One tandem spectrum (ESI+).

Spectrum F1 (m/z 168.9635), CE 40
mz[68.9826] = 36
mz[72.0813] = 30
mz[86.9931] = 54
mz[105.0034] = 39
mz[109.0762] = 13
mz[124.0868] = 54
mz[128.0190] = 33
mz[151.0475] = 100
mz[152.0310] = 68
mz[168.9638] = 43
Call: Best ion formula, uncertain: CH2N2O6P+. Possibly formed in the source. Some main peaks are unassigned, so the spectrum may be mixed. The spectrum may be mixed. Observed at 0.5 min.

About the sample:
Sample origin: Homo sapiens
Instrument: Thermo Orbitrap Exploris 120
Preparation in this study: 10 uL whole blood extracted with 90 uL cold 5:3:2 methanol:acetonitrile:water, vortexed, centrifuged; positive mode dried and resuspended in 0.1% formic acid. C18 reversed phase LC, Orbitrap full MS 65-975 m/z, 120,000 resolution.
Sample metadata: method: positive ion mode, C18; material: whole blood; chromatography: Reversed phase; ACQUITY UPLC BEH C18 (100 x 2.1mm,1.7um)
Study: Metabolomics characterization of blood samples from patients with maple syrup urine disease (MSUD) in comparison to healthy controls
